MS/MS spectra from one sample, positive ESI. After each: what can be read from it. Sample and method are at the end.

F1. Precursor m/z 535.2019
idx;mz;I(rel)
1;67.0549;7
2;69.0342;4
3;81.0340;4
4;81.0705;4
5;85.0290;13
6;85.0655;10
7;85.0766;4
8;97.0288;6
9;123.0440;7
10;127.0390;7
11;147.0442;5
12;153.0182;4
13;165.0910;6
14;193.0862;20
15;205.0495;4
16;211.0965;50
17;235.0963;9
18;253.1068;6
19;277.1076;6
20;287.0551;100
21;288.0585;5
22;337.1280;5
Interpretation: Ion formula probably C23H35O14+. Energy setting: 27.5.
Annotated peaks: 67.0549 C5H7+ | 81.0705 C6H9+ | 85.0290 C4H5O2+ | 85.0655 C5H9O+ | 97.0288 C5H5O2+ | 123.0440 C7H7O2+ | 127.0390 C6H7O3+ | 147.0442 C9H7O2+ | 153.0182 C7H5O4+ | 165.0910 C10H13O2+ | 193.0862 C11H13O3+ | 211.0965 C11H15O4+ | 235.0963 C13H15O4+ | 253.1068 C13H17O5+ | 277.1076 C15H17O5+ | 287.0551 C15H11O6+ | 337.1280 C17H21O7+ (loss of C6H14O7)

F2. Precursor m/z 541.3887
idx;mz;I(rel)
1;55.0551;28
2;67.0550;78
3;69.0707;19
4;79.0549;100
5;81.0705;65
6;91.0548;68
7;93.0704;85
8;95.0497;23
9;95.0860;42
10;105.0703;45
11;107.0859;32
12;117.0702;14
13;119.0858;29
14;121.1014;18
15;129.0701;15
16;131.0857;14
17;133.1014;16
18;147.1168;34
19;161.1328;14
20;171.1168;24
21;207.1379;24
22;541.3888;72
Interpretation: Ion formula probably C34H53O5+. Energy setting: 27.5.
Annotated peaks: 55.0551 C4H7+ | 67.0550 C5H7+ | 69.0707 C5H9+ | 79.0549 C6H7+ | 81.0705 C6H9+ | 91.0548 C7H7+ | 93.0704 C7H9+ | 95.0497 C6H7O+ | 95.0860 C7H11+ | 105.0703 C8H9+ | 107.0859 C8H11+ | 117.0702 C9H9+ | 119.0858 C9H11+ | 121.1014 C9H13+ | 129.0701 C10H9+ | 131.0857 C10H11+ | 133.1014 C10H13+ | 147.1168 C11H15+ | 161.1328 C12H17+ | 171.1168 C13H15+ | 207.1379 C13H19O2+ | 541.3888 C34H53O5+ precursor

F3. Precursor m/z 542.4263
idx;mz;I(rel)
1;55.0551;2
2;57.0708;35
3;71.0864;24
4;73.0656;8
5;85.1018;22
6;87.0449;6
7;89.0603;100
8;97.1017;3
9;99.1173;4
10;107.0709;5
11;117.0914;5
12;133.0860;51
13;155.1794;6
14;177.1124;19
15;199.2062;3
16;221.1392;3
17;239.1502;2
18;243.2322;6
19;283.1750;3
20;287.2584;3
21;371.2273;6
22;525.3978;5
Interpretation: Tentatively CCCCCCCCCCCOCCOCCOCCOCCOCCOCCOCCOCCO or a related isomer (C27H56O9, [M+NH4]+). Likely class: Organooxygen compounds. Energy setting: 27.5.
Annotated peaks: 57.0708 C4H9+ | 71.0864 C5H11+ | 73.0656 C4H9O+ | 85.1018 C6H13+ | 87.0449 C4H7O2+ | 89.0603 C4H9O2+ | 99.1173 C7H15+ | 107.0709 C4H11O3+ | 117.0914 C6H13O2+ | 133.0860 C6H13O3+ | 155.1794 C11H23+ | 177.1124 C8H17O4+ | 243.2322 C15H31O2+ | 371.2273 C16H35O9+ (loss of C11H25N)
Candidates for C27H56O9 [M+NH4]+, with the chance of each: CCCCCCCCCCCOCCOCCOCCOCCOCCOCCOCCOCCO (0.60) | other (0.40)

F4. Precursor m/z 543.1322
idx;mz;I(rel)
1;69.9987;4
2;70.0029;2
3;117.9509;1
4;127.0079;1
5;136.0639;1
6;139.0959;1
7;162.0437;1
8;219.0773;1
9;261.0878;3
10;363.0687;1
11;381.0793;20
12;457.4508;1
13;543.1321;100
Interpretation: Ion formula probably C21H28NaO15+. Energy setting: 27.5.
Annotated peaks: 219.0773 C14H12NaO+ | 363.0687 C15H16NaO9+ (loss of C6H12O6) | 381.0793 C15H18NaO10+ (loss of C6H10O5) | 543.1321 C21H28NaO15+ precursor

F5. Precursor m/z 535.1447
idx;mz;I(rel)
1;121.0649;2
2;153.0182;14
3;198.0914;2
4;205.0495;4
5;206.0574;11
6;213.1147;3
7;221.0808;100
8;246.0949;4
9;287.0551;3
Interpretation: Ion formula probably C25H27O13+. Energy setting: 27.5.
Annotated peaks: 153.0182 C7H5O4+ | 205.0495 C11H9O4+ | 206.0574 C11H10O4+• | 221.0808 C12H13O4+

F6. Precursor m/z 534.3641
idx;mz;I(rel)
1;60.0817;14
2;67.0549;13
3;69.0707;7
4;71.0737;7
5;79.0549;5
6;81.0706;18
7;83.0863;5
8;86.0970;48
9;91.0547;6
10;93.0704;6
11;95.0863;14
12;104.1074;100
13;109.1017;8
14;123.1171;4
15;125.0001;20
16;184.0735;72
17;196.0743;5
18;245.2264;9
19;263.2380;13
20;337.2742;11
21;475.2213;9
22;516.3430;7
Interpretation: Fragments with one fitting formula: 109.1017 C8H13+, 104.1074 C5H14NO+, 93.0704 C7H9+, 91.0547 C7H7+. Often a marker: 104.1074 (choline); isomers are possible. Energy setting: 27.5.

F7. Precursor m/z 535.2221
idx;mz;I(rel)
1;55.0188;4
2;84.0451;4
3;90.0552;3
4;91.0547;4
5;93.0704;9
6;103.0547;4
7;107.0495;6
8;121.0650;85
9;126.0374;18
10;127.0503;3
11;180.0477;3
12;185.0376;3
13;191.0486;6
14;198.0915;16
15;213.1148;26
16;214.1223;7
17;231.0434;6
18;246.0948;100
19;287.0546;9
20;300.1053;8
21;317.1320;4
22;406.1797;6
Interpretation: Fragments with one fitting formula: 121.0650 C8H9O+, 107.0495 C7H7O+, 93.0704 C7H9+. Ranked ion formulas (unconfirmed): C25H35N4O7S+ 0.12. Energy setting: 27.5.

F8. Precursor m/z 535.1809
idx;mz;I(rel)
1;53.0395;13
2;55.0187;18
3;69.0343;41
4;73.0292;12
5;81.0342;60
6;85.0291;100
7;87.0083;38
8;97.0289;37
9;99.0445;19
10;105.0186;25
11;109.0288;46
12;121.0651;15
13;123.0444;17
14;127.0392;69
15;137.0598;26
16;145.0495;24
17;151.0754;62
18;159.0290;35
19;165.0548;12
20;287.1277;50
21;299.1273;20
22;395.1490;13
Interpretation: Ion C26H31O12+, likely [M+H]+ of C26H30O12; structure open. Energy setting: 27.5.
Annotated peaks: 53.0395 C4H5+ | 55.0187 C3H3O+ | 69.0343 C4H5O+ | 73.0292 C3H5O2+ | 81.0342 C5H5O+ | 85.0291 C4H5O2+ | 87.0083 C3H3O3+ | 97.0289 C5H5O2+ | 99.0445 C5H7O2+ | 105.0186 C3H5O4+ | 109.0288 C6H5O2+ | 121.0651 C8H9O+ | 123.0444 C7H7O2+ | 127.0392 C6H7O3+ | 137.0598 C8H9O2+ | 145.0495 C6H9O4+ | 151.0754 C9H11O2+ | 159.0290 C6H7O5+ | 165.0548 C9H9O3+ | 287.1277 C17H19O4+ | 299.1273 C18H19O4+ | 395.1490 C23H23O6+ (loss of C3H8O6)

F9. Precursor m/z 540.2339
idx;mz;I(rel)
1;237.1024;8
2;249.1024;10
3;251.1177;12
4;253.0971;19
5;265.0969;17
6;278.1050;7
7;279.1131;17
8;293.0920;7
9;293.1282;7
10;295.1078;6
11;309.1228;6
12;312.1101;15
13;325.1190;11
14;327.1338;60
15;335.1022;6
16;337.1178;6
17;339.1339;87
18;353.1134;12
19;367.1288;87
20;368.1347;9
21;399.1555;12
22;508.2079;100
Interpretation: Precursor loses CH4O to 508.2079. Ranked ion formulas (unconfirmed): C28H34N3O8+ 0.44. Energy setting: 27.5.

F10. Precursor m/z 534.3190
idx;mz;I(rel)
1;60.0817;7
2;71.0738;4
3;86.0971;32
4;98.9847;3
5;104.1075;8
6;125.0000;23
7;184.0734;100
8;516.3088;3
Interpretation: Likely the lipid PC 18:2 (C26H48NO8P, [M+H]+). Energy setting: 27.5.
Annotated peaks: 60.0817 C3H10N+ | 86.0971 C5H12N+ | 104.1075 C5H14NO+ | 125.0000 C2H6O4P+ | 184.0734 C5H15NO4P+

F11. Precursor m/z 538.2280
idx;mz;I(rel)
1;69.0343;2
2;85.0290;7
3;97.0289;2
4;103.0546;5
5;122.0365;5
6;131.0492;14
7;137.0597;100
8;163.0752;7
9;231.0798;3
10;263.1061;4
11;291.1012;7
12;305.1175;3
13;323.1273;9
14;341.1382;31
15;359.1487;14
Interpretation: Tentatively Matairesinoside, COc1cc(CC2COC(=O)C2Cc2ccc(OC3OC(CO)C(O)C(O)C3O)c(OC)c2)ccc1O or a related isomer (C26H32O11, [M+NH4]+). Likely class: Lignan glycosides. Energy setting: 27.5.
Annotated peaks: 85.0290 C4H5O2+ | 103.0546 C8H7+ | 131.0492 C9H7O+ | 137.0597 C8H9O2+ | 163.0752 C10H11O2+ | 263.1061 C18H15O2+ | 291.1012 C19H15O3+ | 341.1382 C20H21O5+ (loss of C6H15NO6) | 359.1487 C20H23O6+ (loss of C6H13NO5)
Candidates for C26H32O11 [M+NH4]+, with the chance of each: Matairesinoside, COc1cc(CC2COC(=O)C2Cc2ccc(OC3OC(CO)C(O)C(O)C3O)c(OC)c2)ccc1O (0.52) | Styraxlignolide d, COc1cc(CC2C(=O)OCC2Cc2ccc(OC3OC(CO)C(O)C(O)C3O)c(OC)c2)ccc1O (0.08) | other (0.40)

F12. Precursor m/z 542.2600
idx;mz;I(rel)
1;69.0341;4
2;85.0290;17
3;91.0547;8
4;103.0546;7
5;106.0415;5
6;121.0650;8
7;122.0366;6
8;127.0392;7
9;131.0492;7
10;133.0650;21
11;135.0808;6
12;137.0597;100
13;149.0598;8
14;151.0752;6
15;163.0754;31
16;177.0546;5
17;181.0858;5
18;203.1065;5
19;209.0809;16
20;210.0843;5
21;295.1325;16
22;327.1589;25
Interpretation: Tentatively Secoisolariciresinol monoglucoside, COc1cc(CC(CO)C(COC2OC(CO)C(O)C(O)C2O)Cc2ccc(O)c(OC)c2)ccc1O or a related isomer (C26H36O11, [M+NH4]+). Likely class: Lignan glycosides. Energy setting: 27.5.
Annotated peaks: 69.0341 C4H5O+ | 85.0290 C4H5O2+ | 91.0547 C7H7+ | 103.0546 C8H7+ | 121.0650 C8H9O+ | 127.0392 C6H7O3+ | 131.0492 C9H7O+ | 133.0650 C9H9O+ | 135.0808 C9H11O+ | 137.0597 C8H9O2+ | 149.0598 C9H9O2+ | 151.0752 C9H11O2+ | 163.0754 C10H11O2+ | 177.0546 C10H9O3+ | 181.0858 C10H13O3+ | 203.1065 C13H15O2+ | 209.0809 C11H13O4+ | 295.1325 C19H19O3+
Candidates for C26H36O11 [M+NH4]+, with the chance of each: Secoisolariciresinol monoglucoside, COc1cc(CC(CO)C(COC2OC(CO)C(O)C(O)C2O)Cc2ccc(O)c(OC)c2)ccc1O (0.22) | COc1cc(CC(CO)C(CO)Cc2ccc(OC3OC(CO)C(O)C(O)C3O)c(OC)c2)ccc1O (0.03) | other (0.75)

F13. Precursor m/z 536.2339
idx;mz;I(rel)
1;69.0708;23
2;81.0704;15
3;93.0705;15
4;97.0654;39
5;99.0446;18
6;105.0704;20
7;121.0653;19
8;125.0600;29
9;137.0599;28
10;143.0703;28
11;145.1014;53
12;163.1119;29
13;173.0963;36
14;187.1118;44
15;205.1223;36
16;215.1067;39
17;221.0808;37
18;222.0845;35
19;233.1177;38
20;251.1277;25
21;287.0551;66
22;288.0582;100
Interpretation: Fragments with one fitting formula: 163.1119 C11H15O+, 145.1014 C11H13+, 143.0703 C7H11O3+, 137.0599 C8H9O2+, 125.0600 C7H9O2+, 121.0653 C8H9O+, 105.0704 C8H9+, 99.0446 C5H7O2+. Energy setting: 27.5.

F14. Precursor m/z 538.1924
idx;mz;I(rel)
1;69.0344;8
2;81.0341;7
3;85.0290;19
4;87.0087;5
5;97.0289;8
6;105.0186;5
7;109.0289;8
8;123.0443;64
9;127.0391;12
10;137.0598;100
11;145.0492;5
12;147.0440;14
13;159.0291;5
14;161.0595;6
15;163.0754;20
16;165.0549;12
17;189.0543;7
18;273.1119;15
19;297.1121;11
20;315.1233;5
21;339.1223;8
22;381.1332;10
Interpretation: Ion formula probably C25H32NO12+. Energy setting: 27.5.
Annotated peaks: 69.0344 C4H5O+ | 81.0341 C5H5O+ | 85.0290 C4H5O2+ | 87.0087 C3H3O3+ | 97.0289 C5H5O2+ | 105.0186 C3H5O4+ | 109.0289 C6H5O2+ | 123.0443 C7H7O2+ | 127.0391 C6H7O3+ | 137.0598 C8H9O2+ | 145.0492 C6H9O4+ | 147.0440 C9H7O2+ | 159.0291 C6H7O5+ | 161.0595 C10H9O2+ | 163.0754 C10H11O2+ | 165.0549 C9H9O3+ | 189.0543 C11H9O3+ | 273.1119 C16H17O4+ | 297.1121 C18H17O4+ | 315.1233 C18H19O5+ | 339.1223 C20H19O5+ (loss of C5H13NO7) | 381.1332 C22H21O6+ (loss of C3H11NO6)

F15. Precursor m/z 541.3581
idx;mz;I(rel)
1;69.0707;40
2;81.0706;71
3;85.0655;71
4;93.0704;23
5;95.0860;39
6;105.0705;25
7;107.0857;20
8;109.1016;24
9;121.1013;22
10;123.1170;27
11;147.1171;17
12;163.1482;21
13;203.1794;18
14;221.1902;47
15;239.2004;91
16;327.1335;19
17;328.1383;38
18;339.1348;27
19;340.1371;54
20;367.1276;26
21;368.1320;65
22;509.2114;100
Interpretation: Fragments with one fitting formula: 163.1482 C12H19+, 147.1171 C11H15+, 123.1170 C9H15+, 121.1013 C9H13+, 109.1016 C8H13+, 107.0857 C8H11+, 95.0860 C7H11+, 93.0704 C7H9+. Energy setting: 27.5.

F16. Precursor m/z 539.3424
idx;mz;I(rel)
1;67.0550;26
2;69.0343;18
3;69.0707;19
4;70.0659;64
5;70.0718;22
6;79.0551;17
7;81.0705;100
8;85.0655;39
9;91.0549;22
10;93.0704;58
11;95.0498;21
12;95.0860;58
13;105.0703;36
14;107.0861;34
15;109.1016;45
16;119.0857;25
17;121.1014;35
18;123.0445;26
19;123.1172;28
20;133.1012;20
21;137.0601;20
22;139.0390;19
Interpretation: Fragments with one fitting formula: 139.0390 C7H7O3+, 137.0601 C8H9O2+, 133.1012 C10H13+, 123.1172 C9H15+, 123.0445 C7H7O2+, 121.1014 C9H13+, 119.0857 C9H11+, 109.1016 C8H13+, 107.0861 C8H11+, 105.0703 C8H9+, 95.0860 C7H11+, 93.0704 C7H9+. Energy setting: 27.5.

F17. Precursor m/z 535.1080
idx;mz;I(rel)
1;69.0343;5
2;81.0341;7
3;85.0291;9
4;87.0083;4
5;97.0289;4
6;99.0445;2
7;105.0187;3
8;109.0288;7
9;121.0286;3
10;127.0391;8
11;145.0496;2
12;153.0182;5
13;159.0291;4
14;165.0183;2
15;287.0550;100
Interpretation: [M+H]+ of C24H22O14; probably UNII-Y21Y84KXUM, O=C(O)CC(=O)OCC1OC(Oc2c(-c3ccc(O)cc3)oc3cc(O)cc(O)c3c2=O)C(O)C(O)C1O or a near isomer. Likely class: Flavonoids. Energy setting: 27.5.
Annotated peaks: 69.0343 C4H5O+ | 81.0341 C5H5O+ | 85.0291 C4H5O2+ | 87.0083 C3H3O3+ | 109.0288 C6H5O2+ | 127.0391 C6H7O3+ | 153.0182 C7H5O4+ | 287.0550 C15H11O6+
Candidates for C24H22O14 [M+H]+, with the chance of each: UNII-Y21Y84KXUM, O=C(O)CC(=O)OCC1OC(Oc2c(-c3ccc(O)cc3)oc3cc(O)cc(O)c3c2=O)C(O)C(O)C1O (0.75) | other (0.25)

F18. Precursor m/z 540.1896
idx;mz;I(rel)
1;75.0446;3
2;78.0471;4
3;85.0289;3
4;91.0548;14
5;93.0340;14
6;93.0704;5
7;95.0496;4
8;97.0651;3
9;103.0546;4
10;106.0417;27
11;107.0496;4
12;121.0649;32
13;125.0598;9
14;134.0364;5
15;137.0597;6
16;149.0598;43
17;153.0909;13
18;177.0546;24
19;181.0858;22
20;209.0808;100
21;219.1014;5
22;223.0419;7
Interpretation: Fragments with one fitting formula: 137.0597 C8H9O2+, 125.0598 C7H9O2+, 121.0649 C8H9O+, 93.0704 C7H9+, 93.0340 C6H5O+. Energy setting: 27.5.

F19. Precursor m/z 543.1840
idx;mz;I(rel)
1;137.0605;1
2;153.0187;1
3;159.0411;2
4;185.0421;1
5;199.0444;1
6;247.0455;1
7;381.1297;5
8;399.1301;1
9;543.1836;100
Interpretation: Composition C26H32NaO11+; not identified further. Energy setting: 27.5.

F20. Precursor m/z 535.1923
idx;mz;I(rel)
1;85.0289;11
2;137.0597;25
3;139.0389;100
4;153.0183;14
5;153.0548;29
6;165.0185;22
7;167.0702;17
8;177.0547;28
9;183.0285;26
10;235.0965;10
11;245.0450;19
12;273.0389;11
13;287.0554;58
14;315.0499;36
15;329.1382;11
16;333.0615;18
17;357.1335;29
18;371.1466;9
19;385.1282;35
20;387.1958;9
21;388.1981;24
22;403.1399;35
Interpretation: Ranked ion formulas (unconfirmed): C25H31N2O11+ 0.62. Assuming C25H31N2O11+: peaks explained: 403.1399 C21H23O8+, 385.1282 C21H21O7+, 357.1335 C20H21O6+, 333.0615 C16H13O8+, 329.1382 C19H21O5+, 315.0499 C16H11O7+, 287.0554 C15H11O6+, 273.0389 C14H9O6+, 245.0450 C13H9O5+, 235.0965 C13H15O4+, 183.0285 C8H7O5+, 177.0547 C10H9O3+, 167.0702 C9H11O3+, 165.0185 C8H5O4+, 153.0548 C8H9O3+, 153.0183 C7H5O4+, 139.0389 C7H7O3+, 137.0597 C8H9O2+, 85.0289 C4H5O2+. Energy setting: 27.5.

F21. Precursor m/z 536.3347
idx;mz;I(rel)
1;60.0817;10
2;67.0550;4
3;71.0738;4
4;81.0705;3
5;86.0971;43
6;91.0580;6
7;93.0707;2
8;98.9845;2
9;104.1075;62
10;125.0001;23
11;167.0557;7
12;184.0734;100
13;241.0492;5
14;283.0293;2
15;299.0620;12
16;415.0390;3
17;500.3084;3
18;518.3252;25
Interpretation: Tentatively the lipid LPC 18:2;O (C26H50NO8P, [M+H]+). Energy setting: 27.5.
Annotated peaks: 60.0817 C3H10N+ | 86.0971 C5H12N+ | 104.1075 C5H14NO+ | 125.0001 C2H6O4P+ | 184.0734 C5H15NO4P+ | 518.3252 C26H49NO7P+ (loss of H2O)

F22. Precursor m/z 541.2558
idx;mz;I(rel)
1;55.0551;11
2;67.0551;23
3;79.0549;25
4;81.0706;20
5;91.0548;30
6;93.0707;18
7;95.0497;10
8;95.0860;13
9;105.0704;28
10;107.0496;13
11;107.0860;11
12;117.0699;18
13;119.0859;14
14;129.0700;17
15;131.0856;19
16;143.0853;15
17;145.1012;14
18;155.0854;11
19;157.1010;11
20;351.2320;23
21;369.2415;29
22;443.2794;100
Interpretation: Precursor loses H3PO4 to 443.2794. Fragments with one fitting formula: 157.1010 C12H13+, 155.0854 C12H11+, 145.1012 C11H13+, 143.0853 C11H11+, 131.0856 C10H11+, 129.0700 C10H9+, 119.0859 C9H11+, 117.0699 C9H9+, 107.0860 C8H11+, 107.0496 C7H7O+, 105.0704 C8H9+, 95.0860 C7H11+, 95.0497 C6H7O+, 91.0548 C7H7+. Often a marker: 91.0548 (benzyl or tropylium); isomers are possible. Energy setting: 27.5.

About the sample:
Organism listed for the study: Indigofera bungeana
Instrument: Q Exactive
Study: Reference metabolome of Indigofera bungeana, several tissues, redundant spectra removed
